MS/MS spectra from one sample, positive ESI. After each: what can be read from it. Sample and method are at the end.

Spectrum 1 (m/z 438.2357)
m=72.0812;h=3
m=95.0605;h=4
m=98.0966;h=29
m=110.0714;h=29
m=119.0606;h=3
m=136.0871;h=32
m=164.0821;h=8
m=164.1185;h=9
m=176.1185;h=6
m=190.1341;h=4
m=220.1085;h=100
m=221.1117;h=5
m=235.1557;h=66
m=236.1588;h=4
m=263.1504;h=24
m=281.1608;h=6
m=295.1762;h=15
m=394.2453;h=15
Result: Neutral losses: CO2 to 394.2453, C8H13NO5 to 235.1557. Fragments with one fitting formula: 164.1185 C9H14N3+, 136.0871 C7H10N3+, 110.0714 C5H8N3+, 98.0966 C6H12N+. Formula candidates: C20H32N5O6+, score 0.13. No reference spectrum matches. Observed at 2.2 min.

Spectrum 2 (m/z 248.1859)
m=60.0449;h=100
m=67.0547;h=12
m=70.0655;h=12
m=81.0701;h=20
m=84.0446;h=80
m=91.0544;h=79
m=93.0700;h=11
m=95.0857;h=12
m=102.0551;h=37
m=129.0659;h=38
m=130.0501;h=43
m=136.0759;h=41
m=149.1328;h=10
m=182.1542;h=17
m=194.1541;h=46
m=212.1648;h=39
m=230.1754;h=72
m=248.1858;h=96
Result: Tentatively the lipid SPB 12:1;O4 (C12H25NO4, [M+H]+). Confidence 0.56. Observed at 2.1 min.
Fragment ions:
60.0449 C2H6NO+
67.0547 C5H7+
70.0655 C4H8N+
81.0701 C6H9+
84.0446 C4H6NO+
91.0544 C7H7+
93.0700 C7H9+
95.0857 C7H11+
102.0551 C4H8NO2+
130.0501 C5H8NO3+
136.0759 C8H10NO+
149.1328 C11H17+ (CH9NO4 lost)
182.1542 C11H20NO+ (CH6O3 lost)
194.1541 C12H20NO+ (3 H2O lost)
212.1648 C12H22NO2+ (2 H2O lost)
230.1754 C12H24NO3+ (H2O lost)
248.1858 precursor

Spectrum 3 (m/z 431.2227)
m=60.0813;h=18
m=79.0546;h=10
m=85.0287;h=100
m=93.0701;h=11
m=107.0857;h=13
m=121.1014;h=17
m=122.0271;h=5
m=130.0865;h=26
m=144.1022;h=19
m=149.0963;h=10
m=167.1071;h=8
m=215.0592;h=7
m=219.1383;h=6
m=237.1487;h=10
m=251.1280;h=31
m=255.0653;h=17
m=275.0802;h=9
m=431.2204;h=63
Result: Ion formula probably C20H35N2O6S+. Confidence 0.59. Observed at 2.2 min.
Fragment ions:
60.0813 C3H10N+
79.0546 C6H7+
85.0287 C4H5O2+
93.0701 C7H9+
107.0857 C8H11+
121.1014 C9H13+
122.0271 C3H8NO2S+
130.0865 C6H12NO2+
144.1022 C7H14NO2+
149.0963 C10H13O+
167.1071 C10H15O2+
215.0592 C6H15O6S+
219.1383 C14H19O2+
237.1487 C14H21O3+
251.1280 C14H19O4+
255.0653 C7H15N2O6S+
431.2204 precursor

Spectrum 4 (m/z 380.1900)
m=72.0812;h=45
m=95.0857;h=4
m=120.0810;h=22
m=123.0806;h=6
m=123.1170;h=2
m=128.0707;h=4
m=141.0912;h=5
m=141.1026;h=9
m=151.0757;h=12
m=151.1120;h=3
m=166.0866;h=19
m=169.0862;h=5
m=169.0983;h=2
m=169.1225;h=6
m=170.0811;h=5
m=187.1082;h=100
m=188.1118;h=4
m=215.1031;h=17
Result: Fragments with one fitting formula: 141.1026 C7H13N2O+, 123.0806 C8H11O+, 120.0810 C8H10N+, 72.0812 C4H10N+. Formula: undetermined. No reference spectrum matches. Observed at 2.2 min.

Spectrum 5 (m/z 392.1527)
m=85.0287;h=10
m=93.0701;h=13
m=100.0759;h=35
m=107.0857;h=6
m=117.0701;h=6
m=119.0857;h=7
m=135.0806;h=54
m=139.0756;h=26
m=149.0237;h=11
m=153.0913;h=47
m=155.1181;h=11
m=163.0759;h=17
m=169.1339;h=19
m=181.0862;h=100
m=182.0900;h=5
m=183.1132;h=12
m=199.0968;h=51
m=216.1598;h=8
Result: Fragments with one fitting formula: 169.1339 C9H17N2O+, 155.1181 C8H15N2O+, 135.0806 C9H11O+, 119.0857 C9H11+, 117.0701 C9H9+, 107.0857 C8H11+, 100.0759 C5H10NO+, 93.0701 C7H9+, 85.0287 C4H5O2+. Formula: undetermined. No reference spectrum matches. Observed at 2.2 min.

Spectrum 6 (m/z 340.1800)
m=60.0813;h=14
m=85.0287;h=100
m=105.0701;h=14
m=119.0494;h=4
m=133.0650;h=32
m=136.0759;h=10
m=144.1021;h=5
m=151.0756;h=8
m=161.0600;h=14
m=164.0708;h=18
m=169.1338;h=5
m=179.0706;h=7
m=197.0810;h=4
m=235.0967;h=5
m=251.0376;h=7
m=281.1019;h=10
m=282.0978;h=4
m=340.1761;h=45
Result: Fragments with one fitting formula: 144.1021 C7H14NO2+, 136.0759 C8H10NO+, 105.0701 C8H9+, 85.0287 C4H5O2+, 60.0813 C3H10N+. Formula: undetermined. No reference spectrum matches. Observed at 2.1 min.

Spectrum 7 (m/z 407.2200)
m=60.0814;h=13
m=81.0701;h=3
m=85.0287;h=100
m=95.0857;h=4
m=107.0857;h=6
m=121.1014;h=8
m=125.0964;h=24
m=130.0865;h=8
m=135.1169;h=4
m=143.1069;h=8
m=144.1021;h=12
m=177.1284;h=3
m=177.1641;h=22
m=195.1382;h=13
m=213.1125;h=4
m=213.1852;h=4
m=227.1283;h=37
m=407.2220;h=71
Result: Ion C18H35N2O6S+, likely [M+H]+ of C18H34N2O6S; structure open. This scan alone may not settle the call. Confidence 0.80. Observed at 2.1 min.
Fragment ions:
60.0814 C3H10N+
85.0287 C4H5O2+
95.0857 C7H11+
107.0857 C8H11+
121.1014 C9H13+
125.0964 C8H13O+
130.0865 C6H12NO2+
143.1069 C8H15O2+
144.1021 C7H14NO2+
177.1641 C13H21+
195.1382 C12H19O2+
213.1125 C11H17O4+
213.1852 C13H25O2+
227.1283 C12H19O4+
407.2220 precursor
Ranked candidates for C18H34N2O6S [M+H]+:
CCCCCC(CC(=O)OC(CC(=O)[O-])C[N+](C)(C)C)SCC(N)C(=O)O (in silico), p=13%
other, p=87%

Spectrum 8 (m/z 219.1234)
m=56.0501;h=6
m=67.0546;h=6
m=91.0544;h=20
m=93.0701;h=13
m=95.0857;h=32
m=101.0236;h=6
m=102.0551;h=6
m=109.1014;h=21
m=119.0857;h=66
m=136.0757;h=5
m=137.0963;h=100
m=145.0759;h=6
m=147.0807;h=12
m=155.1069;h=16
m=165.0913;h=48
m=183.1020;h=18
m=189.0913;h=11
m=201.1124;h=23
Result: Tentatively 4-hydroxydecanedioic acid, O=C(O)CCCCCC(O)CCC(=O)O or a related isomer (C10H18O5, [M+H]+). Likely class: Hydroxy acids and derivatives. Confidence 0.68. Observed at 2.2 min.
Fragment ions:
67.0546 C5H7+
91.0544 C7H7+
93.0701 C7H9+
95.0857 C7H11+
101.0236 C4H5O3+
109.1014 C8H13+
119.0857 C9H11+
137.0963 C9H13O+ (CH6O4 lost)
147.0807 C10H11O+ (H8O4 lost)
155.1069 C9H15O2+ (CH2O2 + H2O lost)
165.0913 C10H13O2+ (3 H2O lost)
183.1020 C10H15O3+ (2 H2O lost)
201.1124 C10H17O4+ (H2O lost)
Ranked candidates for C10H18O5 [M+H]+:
Hydroxysebacic acid, O=C(O)CCCCCCC(O)CC(=O)O, p=30%
4-hydroxydecanedioic acid, O=C(O)CCCCCC(O)CCC(=O)O, p=5%
5-Hydroxysebacate, O=C(O)CCCCC(O)CCCC(=O)O, p=5%
2-Hydroxydecanedioic acid, O=C(O)CCCCCCCC(O)C(=O)O, p=3%
other, p=57%

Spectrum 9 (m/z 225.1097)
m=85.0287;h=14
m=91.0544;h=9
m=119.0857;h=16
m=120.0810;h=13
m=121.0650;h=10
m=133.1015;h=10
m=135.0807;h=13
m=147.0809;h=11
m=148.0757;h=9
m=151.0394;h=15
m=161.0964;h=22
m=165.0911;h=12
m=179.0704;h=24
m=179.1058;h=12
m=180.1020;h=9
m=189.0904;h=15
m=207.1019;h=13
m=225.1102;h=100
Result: Fragments with one fitting formula: 120.0810 C8H10N+, 85.0287 C4H5O2+. Formula: undetermined. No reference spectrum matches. Observed at 2.2 min.

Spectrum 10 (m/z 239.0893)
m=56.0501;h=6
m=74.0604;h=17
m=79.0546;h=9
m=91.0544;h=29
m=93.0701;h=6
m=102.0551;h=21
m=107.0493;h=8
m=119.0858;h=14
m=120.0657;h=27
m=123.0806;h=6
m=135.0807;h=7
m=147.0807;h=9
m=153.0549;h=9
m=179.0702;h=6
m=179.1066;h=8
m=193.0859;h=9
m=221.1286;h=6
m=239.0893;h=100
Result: Ion C10H16NaO5+, likely [M+Na]+ of C10H16O5; structure open. This ion alone may not settle the call. Confidence 0.88. Observed at 2.1 min.
Fragment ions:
79.0546 C6H7+
91.0544 C7H7+
93.0701 C7H9+
107.0493 C7H7O+
119.0858 C9H11+
123.0806 C8H11O+
135.0807 C9H11O+
147.0807 C10H11O+ (H5NaO4 lost)
153.0549 C8H9O3+ (C2H7NaO2 lost)
179.0702 C10H11O3+ (H5NaO2 lost)
239.0893 precursor

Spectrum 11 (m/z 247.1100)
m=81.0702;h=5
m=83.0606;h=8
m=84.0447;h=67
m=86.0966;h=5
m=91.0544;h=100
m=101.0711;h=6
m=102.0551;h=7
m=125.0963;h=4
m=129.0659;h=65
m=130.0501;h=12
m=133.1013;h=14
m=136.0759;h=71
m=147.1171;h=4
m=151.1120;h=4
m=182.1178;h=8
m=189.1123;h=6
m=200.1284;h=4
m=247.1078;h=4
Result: Ion C13H15N2O3+, likely [M+H]+ of C13H14N2O3; structure open. Confidence 0.83. Observed at 2.2 min.
Fragment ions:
81.0702 C6H9+
83.0606 C4H7N2+
84.0447 C4H6NO+
91.0544 C7H7+
101.0711 C4H9N2O+
102.0551 C4H8NO2+
129.0659 C5H9N2O2+
130.0501 C5H8NO3+
133.1013 C10H13+
136.0759 C8H10NO+
147.1171 C11H15+ (C2N2O3 lost)
151.1120 C10H15O+ (C3N2O2 lost)
247.1078 precursor

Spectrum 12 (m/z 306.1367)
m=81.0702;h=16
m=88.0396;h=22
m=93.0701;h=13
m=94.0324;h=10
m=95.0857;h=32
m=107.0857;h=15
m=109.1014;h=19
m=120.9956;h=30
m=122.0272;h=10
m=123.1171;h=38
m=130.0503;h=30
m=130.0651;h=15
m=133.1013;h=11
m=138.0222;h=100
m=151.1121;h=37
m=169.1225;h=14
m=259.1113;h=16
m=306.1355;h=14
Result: Ion formula probably C13H24NO5S+. This scan alone may not settle the call. Confidence 0.82. Observed at 2.1 min.
Fragment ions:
81.0702 C6H9+
88.0396 C3H6NO2+
93.0701 C7H9+
94.0324 C2H8NOS+
95.0857 C7H11+
107.0857 C8H11+
109.1014 C8H13+
120.9956 C3H5O3S+
122.0272 C3H8NO2S+
123.1171 C9H15+
130.0503 C5H8NO3+
130.0651 C9H8N+
133.1013 C10H13+
138.0222 C3H8NO3S+
151.1121 C10H15O+
169.1225 C10H17O2+
306.1355 precursor

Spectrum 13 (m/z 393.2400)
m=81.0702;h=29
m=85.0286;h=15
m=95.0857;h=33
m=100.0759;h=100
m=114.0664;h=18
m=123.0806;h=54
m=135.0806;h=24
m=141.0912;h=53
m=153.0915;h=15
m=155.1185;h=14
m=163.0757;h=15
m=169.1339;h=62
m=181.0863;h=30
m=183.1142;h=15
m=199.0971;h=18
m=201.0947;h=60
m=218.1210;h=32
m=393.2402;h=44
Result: Fragments with one fitting formula: 169.1339 C9H17N2O+, 155.1185 C8H15N2O+, 141.0912 C8H13O2+, 135.0806 C9H11O+, 123.0806 C8H11O+, 114.0664 C4H8N3O+, 100.0759 C5H10NO+, 95.0857 C7H11+, 85.0286 C4H5O2+, 81.0702 C6H9+. Formula: undetermined. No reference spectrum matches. Observed at 2.3 min.

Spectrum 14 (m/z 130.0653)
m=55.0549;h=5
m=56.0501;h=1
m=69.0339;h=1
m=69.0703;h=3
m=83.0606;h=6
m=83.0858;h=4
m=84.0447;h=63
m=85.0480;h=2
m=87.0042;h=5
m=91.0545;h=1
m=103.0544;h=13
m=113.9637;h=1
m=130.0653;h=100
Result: Ion formula probably C9H8N+. Possibly formed in the source. Observed at 2.2 min.

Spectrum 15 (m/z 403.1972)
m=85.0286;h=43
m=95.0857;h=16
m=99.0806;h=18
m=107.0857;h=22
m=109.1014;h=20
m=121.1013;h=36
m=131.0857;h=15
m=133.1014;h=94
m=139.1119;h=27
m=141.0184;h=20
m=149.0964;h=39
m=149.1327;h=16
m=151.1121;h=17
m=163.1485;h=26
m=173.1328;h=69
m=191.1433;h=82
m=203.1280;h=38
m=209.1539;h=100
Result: Ion C19H31O9+, likely [M+H]+ of C19H30O9; structure open. Confidence 0.86. Observed at 2.2 min.
Fragment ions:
85.0286 C4H5O2+
95.0857 C7H11+
99.0806 C6H11O+
107.0857 C8H11+
109.1014 C8H13+
121.1013 C9H13+
131.0857 C10H11+
133.1014 C10H13+
139.1119 C9H15O+
141.0184 C6H5O4+
149.0964 C10H13O+
149.1327 C11H17+
151.1121 C10H15O+
163.1485 C12H19+
173.1328 C13H17+
191.1433 C13H19O+
203.1280 C10H19O4+
209.1539 C13H21O2+

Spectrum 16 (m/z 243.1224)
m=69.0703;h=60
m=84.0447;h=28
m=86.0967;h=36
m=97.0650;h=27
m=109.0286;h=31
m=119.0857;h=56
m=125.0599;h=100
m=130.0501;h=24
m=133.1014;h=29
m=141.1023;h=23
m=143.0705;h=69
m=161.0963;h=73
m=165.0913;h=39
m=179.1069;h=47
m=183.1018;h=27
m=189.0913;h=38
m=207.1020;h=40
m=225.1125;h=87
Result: Neutral losses: H2O to 225.1125, 2 H2O to 207.1020, 3 H2O to 189.0913, CH2O2 + H2O to 179.1069. Fragments with one fitting formula: 143.0705 C7H11O3+, 141.1023 C7H13N2O+, 133.1014 C10H13+, 125.0599 C7H9O2+, 119.0857 C9H11+, 109.0286 C6H5O2+, 97.0650 C6H9O+, 86.0967 C5H12N+, 84.0447 C4H6NO+, 69.0703 C5H9+. Formula: undetermined. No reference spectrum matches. Observed at 2.1 min.

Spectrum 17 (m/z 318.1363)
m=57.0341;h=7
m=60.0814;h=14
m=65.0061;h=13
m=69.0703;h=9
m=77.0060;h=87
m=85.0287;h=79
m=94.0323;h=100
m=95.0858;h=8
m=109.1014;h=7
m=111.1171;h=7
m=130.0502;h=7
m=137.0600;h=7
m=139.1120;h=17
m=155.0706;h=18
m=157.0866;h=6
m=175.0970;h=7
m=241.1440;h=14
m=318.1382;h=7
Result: Formula candidates: C14H24NO5S+, score 0.58. If right, neutral C14H23NO5S, [M+H]+. Under C14H24NO5S+: main product ions: 241.1440 C13H21O4+, 175.0970 C8H15O4+, 157.0866 C8H13O3+, 155.0706 C8H11O3+, 139.1120 C9H15O+, 137.0600 C8H9O2+, 130.0502 C5H8NO3+, 111.1171 C8H15+, 109.1014 C8H13+, 95.0858 C7H11+, 94.0323 C2H8NOS+, 85.0287 C4H5O2+, 77.0060 C2H5OS+, 69.0703 C5H9+, 65.0061 CH5OS+, 60.0814 C3H10N+, 57.0341 C3H5O+. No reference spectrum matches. Observed at 2.1 min.

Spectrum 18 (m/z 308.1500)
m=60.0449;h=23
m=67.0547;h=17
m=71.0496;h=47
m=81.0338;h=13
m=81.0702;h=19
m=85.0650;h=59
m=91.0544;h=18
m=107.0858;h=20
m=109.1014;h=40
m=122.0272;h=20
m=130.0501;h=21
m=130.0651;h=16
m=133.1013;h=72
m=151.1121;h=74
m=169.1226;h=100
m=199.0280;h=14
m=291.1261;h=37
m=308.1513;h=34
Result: Ion formula probably C16H22NO5+. This scan alone may not settle the call. Confidence 0.75. Observed at 2.1 min.
Fragment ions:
60.0449 C2H6NO+
67.0547 C5H7+
71.0496 C4H7O+
81.0338 C5H5O+
81.0702 C6H9+
85.0650 C5H9O+
91.0544 C7H7+
107.0858 C8H11+
109.1014 C8H13+
130.0501 C5H8NO3+
130.0651 C9H8N+
133.1013 C10H13+
151.1121 C10H15O+
169.1226 C10H17O2+
308.1513 precursor

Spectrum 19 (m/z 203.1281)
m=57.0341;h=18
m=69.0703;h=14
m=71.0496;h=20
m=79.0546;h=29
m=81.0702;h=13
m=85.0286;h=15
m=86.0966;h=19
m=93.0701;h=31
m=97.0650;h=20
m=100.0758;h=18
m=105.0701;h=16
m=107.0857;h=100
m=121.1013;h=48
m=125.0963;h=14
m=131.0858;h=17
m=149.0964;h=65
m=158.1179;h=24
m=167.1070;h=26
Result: Neutral losses: 2 H2O to 167.1070, 3 H2O to 149.0964. Fragments with one fitting formula: 158.1179 C8H16NO2+, 125.0963 C8H13O+, 97.0650 C6H9O+, 86.0966 C5H12N+, 85.0286 C4H5O2+, 81.0702 C6H9+, 71.0496 C4H7O+, 69.0703 C5H9+, 57.0341 C3H5O+. Formula: undetermined. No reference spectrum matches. Observed at 2.1 min.

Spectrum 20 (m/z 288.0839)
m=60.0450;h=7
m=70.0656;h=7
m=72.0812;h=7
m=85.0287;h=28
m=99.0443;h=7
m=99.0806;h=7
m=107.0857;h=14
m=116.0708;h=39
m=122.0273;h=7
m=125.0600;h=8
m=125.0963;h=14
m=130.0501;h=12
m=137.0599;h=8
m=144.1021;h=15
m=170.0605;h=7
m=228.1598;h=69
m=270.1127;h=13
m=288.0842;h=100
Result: Fragments with one fitting formula: 144.1021 C7H14NO2+, 130.0501 C5H8NO3+, 125.0963 C8H13O+, 125.0600 C7H9O2+, 116.0708 C5H10NO2+, 107.0857 C8H11+, 99.0806 C6H11O+, 99.0443 C5H7O2+, 85.0287 C4H5O2+, 72.0812 C4H10N+, 70.0656 C4H8N+, 60.0450 C2H6NO+. Formula: undetermined. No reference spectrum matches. Observed at 2.1 min.

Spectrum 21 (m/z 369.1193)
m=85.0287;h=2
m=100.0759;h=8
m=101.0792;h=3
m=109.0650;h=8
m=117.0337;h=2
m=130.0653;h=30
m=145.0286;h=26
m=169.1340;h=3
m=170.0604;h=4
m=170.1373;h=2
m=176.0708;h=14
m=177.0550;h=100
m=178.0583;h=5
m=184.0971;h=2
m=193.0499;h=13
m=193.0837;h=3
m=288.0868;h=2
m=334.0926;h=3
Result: Ion formula probably C17H21O9+. This scan alone may not settle the call. Confidence 0.86. Observed at 2.1 min.
Fragment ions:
109.0650 C7H9O+
145.0286 C9H5O2+
177.0550 C10H9O3+
193.0499 C10H9O4+
Ranked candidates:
5-(3'-hydroxyphenyl)-gamma-valerolactone-3'-O-glucuronide, O=C1CCC(Cc2cccc(OC3OC(C(=O)O)C(O)C(O)C3O)c2)O1 as [M+H]+, p=15%
5-(4'-hydroxyphenyl)-gamma-valerolactone 4'-glucuronide, O=C1CCC(Cc2ccc(OC3OC(C(=O)O)C(O)C(O)C3O)cc2)O1 as [M+H]+, p=7%
O=C(CCC(O)Cc1cccc(O)c1)OC1OC(C(=O)O)C(O)C(O)C1O as [M+H-H2O]+, p=3%
other, p=75%

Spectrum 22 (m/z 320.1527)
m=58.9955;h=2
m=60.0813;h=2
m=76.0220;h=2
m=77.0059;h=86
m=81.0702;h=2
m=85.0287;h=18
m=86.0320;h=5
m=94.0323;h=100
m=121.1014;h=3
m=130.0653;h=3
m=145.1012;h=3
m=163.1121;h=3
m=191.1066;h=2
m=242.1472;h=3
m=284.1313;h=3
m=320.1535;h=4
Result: Ion C14H26NO5S+, likely [M+H]+ of C14H25NO5S; structure open. This scan alone may not settle the call. Confidence 0.73. Observed at 2.2 min.
Fragment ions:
77.0059 C2H5OS+
85.0287 C4H5O2+
94.0323 C2H8NOS+
320.1535 precursor
Ranked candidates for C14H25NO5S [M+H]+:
CCCCCC(=O)CC(NC(CCSC)C(=O)O)C(=O)O (in silico), p=12%
other, p=88%

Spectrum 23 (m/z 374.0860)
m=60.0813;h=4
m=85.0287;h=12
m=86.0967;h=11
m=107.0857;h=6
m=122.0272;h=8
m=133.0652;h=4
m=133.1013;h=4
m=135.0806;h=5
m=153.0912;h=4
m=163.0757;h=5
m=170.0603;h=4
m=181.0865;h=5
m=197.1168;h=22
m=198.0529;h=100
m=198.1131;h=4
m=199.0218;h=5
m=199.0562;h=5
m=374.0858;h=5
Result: Neutral losses: C6H8O6 to 198.0529. Fragments with one fitting formula: 107.0857 C8H11+, 86.0967 C5H12N+, 85.0287 C4H5O2+. Formula: undetermined. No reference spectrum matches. Observed at 2.3 min.

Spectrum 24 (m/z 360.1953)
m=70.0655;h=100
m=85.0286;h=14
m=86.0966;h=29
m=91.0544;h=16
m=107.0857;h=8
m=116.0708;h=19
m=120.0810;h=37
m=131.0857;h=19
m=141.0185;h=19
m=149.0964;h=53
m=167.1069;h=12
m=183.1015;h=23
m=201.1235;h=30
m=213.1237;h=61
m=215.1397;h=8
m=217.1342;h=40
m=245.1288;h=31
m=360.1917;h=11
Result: Ion formula probably C16H30N3O4S+. This spectrum alone may not be enough to confirm it. Confidence 0.66. Observed at 2.2 min.
Fragment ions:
70.0655 C4H8N+
85.0286 C4H5O2+
86.0966 C5H12N+
91.0544 C7H7+
107.0857 C8H11+
116.0708 C5H10NO2+
120.0810 C8H10N+
131.0857 C10H11+
141.0185 C6H5O4+
149.0964 C10H13O+
167.1069 C10H15O2+
183.1015 C10H15O3+
201.1235 C9H17N2O3+
213.1237 C10H17N2O3+
215.1397 C10H19N2O3+
217.1342 C13H17N2O+
245.1288 C14H17N2O2+
360.1917 precursor
Ranked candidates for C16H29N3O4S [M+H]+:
Met-Ile-Pro, CCC(C)C(NC(=O)C(N)CCSC)C(=O)N1CCCC1C(=O)O, p=14%
other, p=86%

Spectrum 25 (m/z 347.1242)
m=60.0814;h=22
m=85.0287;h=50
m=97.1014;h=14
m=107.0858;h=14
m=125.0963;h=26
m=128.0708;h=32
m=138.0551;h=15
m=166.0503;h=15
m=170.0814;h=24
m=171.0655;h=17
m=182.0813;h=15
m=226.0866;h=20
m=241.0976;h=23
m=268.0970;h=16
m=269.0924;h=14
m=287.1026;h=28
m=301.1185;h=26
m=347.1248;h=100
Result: Ion formula probably C17H19N2O6+. This scan alone may not settle the call. Confidence 0.76. Observed at 2.1 min.
Fragment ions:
60.0814 C3H10N+
85.0287 C4H5O2+
97.1014 C7H13+
107.0858 C8H11+
125.0963 C8H13O+
128.0708 C6H10NO2+
138.0551 C7H8NO2+
166.0503 C8H8NO3+
170.0814 C8H12NO3+
171.0655 C8H11O4+
182.0813 C9H12NO3+
226.0866 C14H12NO2+
241.0976 C14H13N2O2+
268.0970 C16H14NO3+ (CH5NO3 lost)
269.0924 C15H13N2O3+ (C2H6O3 lost)
287.1026 C15H15N2O4+ (C2H4O2 lost)
301.1185 C16H17N2O4+ (CH2O2 lost)
347.1248 precursor

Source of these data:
Source: Homo sapiens
Acquired on: Q Exactive
Extract: methanol
Clinical group: healthy
Method: C18 positive ESI, Q Exactive
Material: urine
Dataset: Amerindians UrbanizationGradient
MassIVE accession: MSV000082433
